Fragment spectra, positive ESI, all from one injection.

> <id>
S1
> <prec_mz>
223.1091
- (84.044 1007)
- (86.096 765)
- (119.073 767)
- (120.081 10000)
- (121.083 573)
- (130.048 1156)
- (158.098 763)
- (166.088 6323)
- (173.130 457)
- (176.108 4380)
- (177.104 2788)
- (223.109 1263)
Tentatively Glycyl-phenylalanine, NCC(=O)NC(Cc1ccccc1)C(=O)O or a related isomer (C11H14N2O3, [M+H]+). Retention 44 s.

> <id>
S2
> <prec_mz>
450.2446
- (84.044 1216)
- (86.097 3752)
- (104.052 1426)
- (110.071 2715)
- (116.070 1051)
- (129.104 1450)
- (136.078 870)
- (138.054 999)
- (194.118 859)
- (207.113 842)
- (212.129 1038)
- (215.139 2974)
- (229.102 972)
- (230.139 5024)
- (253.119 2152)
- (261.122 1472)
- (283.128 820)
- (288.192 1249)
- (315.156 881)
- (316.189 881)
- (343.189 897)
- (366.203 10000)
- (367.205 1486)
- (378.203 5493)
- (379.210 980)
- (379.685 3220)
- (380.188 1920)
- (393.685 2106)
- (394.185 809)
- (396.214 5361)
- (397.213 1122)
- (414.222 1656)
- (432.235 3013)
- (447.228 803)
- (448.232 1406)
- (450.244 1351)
Best ion formula, uncertain: C19H36N3O9+. Estimated probability 0.60. Retention 132 s.
Peaks:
- 84.044 C4H6NO+
- 86.097 C5H12N+
- 110.071 C5H8N3+
- 138.054 C7H8NO2+
- 194.118 C11H16NO2+
- 207.113 C11H15N2O2+
- 212.129 C11H18NO3+
- 215.139 C10H19N2O3+
- 230.139 C11H20NO4+
- 288.192 C13H26N3O4+ (loss of C6H10O5)
- 315.156 C14H23N2O6+ (loss of C5H13NO3)
- 366.203 C18H28N3O5+ (loss of CH8O4)
- 378.203 C19H28N3O5+ (loss of H8O4)
- 396.214 C19H30N3O6+ (loss of 3 H2O)
- 414.222 C19H32N3O7+ (loss of 2 H2O)
- 432.235 C19H34N3O8+ (loss of H2O)
- 450.244 precursor
Candidates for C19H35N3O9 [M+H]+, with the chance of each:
- CC(C)CC(NCC(=O)C(O)C(O)C(O)CO)C(=O)NCC(=O)NC(C(=O)O)C(C)C (in silico), p=6%
- CCC(C)C(NCC(=O)C(O)C(O)C(O)CO)C(=O)NCC(=O)NC(C(=O)O)C(C)C (in silico), p=4%
- something else, p=90%

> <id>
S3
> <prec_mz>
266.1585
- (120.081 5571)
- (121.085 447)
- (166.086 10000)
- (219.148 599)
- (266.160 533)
Likely Phenylalanylvaline, CC(C)C(NC(=O)C(N)Cc1ccccc1)C(=O)O or a close isomer (C14H20N2O3, [M+H]+). The selected precursor is its M+1 isotope peak. Estimated probability 0.78. Retention 99 s.

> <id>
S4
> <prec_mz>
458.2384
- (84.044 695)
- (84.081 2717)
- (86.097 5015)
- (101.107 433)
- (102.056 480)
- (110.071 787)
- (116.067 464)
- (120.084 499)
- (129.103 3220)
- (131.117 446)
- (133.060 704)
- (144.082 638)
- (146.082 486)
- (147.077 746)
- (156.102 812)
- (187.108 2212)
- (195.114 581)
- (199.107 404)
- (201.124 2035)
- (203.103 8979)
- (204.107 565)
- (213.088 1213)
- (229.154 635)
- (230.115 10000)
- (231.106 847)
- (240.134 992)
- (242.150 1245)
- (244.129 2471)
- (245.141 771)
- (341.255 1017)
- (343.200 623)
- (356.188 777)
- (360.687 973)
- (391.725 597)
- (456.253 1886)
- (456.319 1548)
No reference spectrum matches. No confident formula. By mass alone: 156.102 C8H14NO2+, 144.082 C10H10N+, 110.071 C5H8N3+, 86.097 C5H12N+, 84.081 C5H10N+, 84.044 C4H6NO+. Commonly read as 86.097 (leucine or isoleucine immonium), 84.081 (lysine or pipecolate immonium), though other structures fit. Retention 67 s.

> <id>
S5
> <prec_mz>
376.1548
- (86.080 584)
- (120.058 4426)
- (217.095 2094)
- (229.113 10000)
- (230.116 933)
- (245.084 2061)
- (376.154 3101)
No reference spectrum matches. Candidate ion formulas, none certain: C15H26N3O6S+ 0.09. Retention 155 s.

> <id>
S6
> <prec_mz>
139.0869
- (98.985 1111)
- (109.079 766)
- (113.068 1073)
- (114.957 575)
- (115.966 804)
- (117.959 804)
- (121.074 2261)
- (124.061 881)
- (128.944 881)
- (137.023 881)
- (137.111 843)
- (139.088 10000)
Ion C7H11N2O+, likely [M+H]+ of C7H10N2O; structure open. Retention 292 s.

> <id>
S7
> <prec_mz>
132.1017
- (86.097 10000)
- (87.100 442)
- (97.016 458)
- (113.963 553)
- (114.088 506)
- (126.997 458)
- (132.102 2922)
Ion C6H14NO2+, likely [M+H]+ of C6H13NO2; structure open. Likely class: Carboxylic acids and derivatives. Estimated probability 0.88. Retention 224 s.
Peaks:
- 86.097 C5H12N+ (loss of CH2O2)
- 132.102 precursor
Candidates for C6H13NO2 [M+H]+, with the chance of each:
- Leucine, CC(C)CC(N)C(=O)O, p=7%
- Isoleucine, CCC(C)C(N)C(=O)O, p=5%
- something else, p=88%

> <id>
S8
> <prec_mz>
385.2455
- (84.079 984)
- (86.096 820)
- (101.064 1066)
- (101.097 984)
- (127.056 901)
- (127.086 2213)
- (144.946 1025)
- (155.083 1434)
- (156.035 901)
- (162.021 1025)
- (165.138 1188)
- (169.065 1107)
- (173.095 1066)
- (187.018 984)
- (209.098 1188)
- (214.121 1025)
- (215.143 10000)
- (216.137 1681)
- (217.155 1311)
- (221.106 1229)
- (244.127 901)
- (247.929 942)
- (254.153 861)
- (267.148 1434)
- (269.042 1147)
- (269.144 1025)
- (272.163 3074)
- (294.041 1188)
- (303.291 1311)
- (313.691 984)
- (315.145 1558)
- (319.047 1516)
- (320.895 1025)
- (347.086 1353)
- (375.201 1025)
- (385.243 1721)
Best ion formula, uncertain: C18H33N4O5+. A better scan would help confirm this. Estimated probability 0.79. Retention 671 s.
Peaks:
- 86.096 C5H12N+
- 127.086 C6H11N2O+
- 169.065 C12H9O+
- 173.095 C10H11N3+•
- 215.143 C15H19O+ (loss of C3H14N4O4)
- 217.155 C10H21N2O3+ (loss of C8H12N2O2)
- 221.106 C12H15NO3+•
- 267.148 C17H19N2O+ (loss of CH14N2O4)
- 385.243 precursor

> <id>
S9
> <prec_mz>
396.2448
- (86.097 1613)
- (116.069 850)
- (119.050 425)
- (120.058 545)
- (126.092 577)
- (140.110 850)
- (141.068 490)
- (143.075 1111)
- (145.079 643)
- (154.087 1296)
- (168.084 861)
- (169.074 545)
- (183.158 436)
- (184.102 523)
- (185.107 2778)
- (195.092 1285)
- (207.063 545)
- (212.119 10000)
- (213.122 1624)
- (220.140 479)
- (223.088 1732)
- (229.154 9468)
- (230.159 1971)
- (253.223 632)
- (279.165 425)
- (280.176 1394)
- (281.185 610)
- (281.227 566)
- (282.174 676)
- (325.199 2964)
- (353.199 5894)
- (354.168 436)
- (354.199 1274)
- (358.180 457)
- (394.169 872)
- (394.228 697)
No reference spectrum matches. No confident formula. Mass differences fit C3H6 to 354.199. By mass alone: 154.087 C8H12NO2+, 86.097 C5H12N+. Commonly read as 86.097 (leucine or isoleucine immonium), though other structures fit. Retention 186 s.

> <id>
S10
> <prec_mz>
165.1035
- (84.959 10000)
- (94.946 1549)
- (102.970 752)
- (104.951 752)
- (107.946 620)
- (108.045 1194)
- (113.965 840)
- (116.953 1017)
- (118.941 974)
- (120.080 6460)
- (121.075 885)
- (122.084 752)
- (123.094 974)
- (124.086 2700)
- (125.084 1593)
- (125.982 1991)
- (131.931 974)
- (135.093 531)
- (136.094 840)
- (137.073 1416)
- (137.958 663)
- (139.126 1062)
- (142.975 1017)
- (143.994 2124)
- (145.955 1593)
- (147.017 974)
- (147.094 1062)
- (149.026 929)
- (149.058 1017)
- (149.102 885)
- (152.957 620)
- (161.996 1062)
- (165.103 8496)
Best ion formula, uncertain: C9H13N2O+. This spectrum alone may not be enough to confirm it. Much of the strong signal is not assigned to this ion. Retention 632 s.

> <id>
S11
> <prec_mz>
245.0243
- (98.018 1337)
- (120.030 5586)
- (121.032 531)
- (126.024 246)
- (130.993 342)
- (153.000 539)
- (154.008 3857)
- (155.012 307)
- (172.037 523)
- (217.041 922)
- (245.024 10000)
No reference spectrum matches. Candidate ion formulas, none certain: C8H9N2O5S+ 0.29. Retention 157 s.

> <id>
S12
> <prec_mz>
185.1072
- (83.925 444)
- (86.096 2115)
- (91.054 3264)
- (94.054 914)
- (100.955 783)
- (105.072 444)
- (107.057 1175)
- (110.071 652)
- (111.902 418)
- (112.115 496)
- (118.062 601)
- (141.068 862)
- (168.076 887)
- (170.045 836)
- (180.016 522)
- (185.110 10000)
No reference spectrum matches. No confident formula. By mass alone: 91.054 C7H7+. Commonly read as 91.054 (benzyl or tropylium), though other structures fit. Retention 195 s.

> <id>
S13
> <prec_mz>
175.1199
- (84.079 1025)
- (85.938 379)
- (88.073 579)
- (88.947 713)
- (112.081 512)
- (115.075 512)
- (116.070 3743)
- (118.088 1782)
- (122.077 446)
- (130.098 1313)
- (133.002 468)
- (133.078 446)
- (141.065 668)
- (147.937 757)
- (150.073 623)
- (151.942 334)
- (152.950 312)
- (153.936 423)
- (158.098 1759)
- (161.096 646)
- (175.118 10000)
Tentatively Arginine, NC(N)=NCCCC(N)C(=O)O or a related isomer (C6H14N4O2, [M+H]+). Retention 603 s.

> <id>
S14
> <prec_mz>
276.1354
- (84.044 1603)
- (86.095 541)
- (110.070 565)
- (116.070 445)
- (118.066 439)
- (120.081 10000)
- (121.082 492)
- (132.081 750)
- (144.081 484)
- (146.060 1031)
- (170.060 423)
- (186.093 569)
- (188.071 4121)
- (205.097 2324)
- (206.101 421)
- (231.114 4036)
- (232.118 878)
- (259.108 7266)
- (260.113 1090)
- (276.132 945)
Tentatively Alanyl-tryptophan, CC(N)C(=O)NC(Cc1c[nH]c2ccccc12)C(=O)O or a related isomer (C14H17N3O3, [M+H]+). Estimated probability 0.65. Retention 75 s.
Peaks:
- 84.044 C4H6NO+ (loss of C10H12N2O2)
- 116.070 C5H10NO2+ (loss of C9H8N2O)
- 118.066 C8H8N+ (loss of C6H10N2O3)
- 120.081 C8H10N+ (loss of C6H8N2O3)
- 132.081 C9H10N+ (loss of C5H8N2O3)
- 144.081 C10H10N+ (loss of C4H8N2O3)
- 146.060 C9H8NO+ (loss of C5H10N2O2)
- 170.060 C11H8NO+ (loss of C3H10N2O2)
- 186.093 C12H12NO+ (loss of C2H6N2O2)
- 188.071 C11H10NO2+ (loss of C3H8N2O)
- 205.097 C11H13N2O2+ (loss of C3H5NO)
- 231.114 C13H15N2O2+ (loss of CH3NO)
- 259.108 C14H15N2O3+ (loss of NH3)
- 276.132 precursor
Candidates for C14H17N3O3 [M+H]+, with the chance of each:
- Alanyl-tryptophan, CC(N)C(=O)NC(Cc1c[nH]c2ccccc12)C(=O)O, p=65%
- CC(N)C(=O)NC(Cc1cc2ccccc2[nH]1)C(=O)O, p=4%
- something else, p=31%

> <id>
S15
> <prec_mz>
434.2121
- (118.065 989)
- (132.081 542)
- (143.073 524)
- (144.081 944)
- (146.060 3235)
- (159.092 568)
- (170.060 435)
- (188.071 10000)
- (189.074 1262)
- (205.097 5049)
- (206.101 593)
Ion C22H32N3O4S+, likely [M+H]+ of C22H31N3O4S; structure open. Estimated probability 0.80. Retention 55 s.
Peaks:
- 118.065 C8H8N+
- 132.081 C9H10N+
- 144.081 C10H10N+
- 146.060 C9H8NO+
- 159.092 C10H11N2+
- 188.071 C11H10NO2+
- 205.097 C11H13N2O2+

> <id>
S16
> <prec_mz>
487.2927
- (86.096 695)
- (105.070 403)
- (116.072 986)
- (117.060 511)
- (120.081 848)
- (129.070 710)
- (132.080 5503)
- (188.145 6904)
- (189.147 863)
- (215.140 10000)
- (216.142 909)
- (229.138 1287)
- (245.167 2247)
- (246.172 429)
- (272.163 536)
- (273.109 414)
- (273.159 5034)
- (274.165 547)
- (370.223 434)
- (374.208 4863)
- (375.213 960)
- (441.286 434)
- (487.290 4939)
Ion C26H39N4O5+, likely [M+H]+ of C26H38N4O5; structure open. Estimated probability 0.75. Retention 179 s.
Peaks:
- 86.096 C5H12N+
- 105.070 C8H9+
- 116.072 C5H10NO2+
- 120.081 C8H10N+
- 129.070 C10H9+
- 132.080 C9H10N+
- 188.145 C13H18N+
- 215.140 C10H19N2O3+
- 273.159 C16H21N2O2+
- 374.208 C20H28N3O4+ (loss of C6H11NO)
- 441.286 C25H37N4O3+ (loss of CH2O2)
- 487.290 precursor

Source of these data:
Acquired on: maXis 4G
Run type: blank
Method: direct injection, maXis 4G
Study: AMG Bloom Attack untreated supernatant
Keywords: bloom, bacteria, cultures
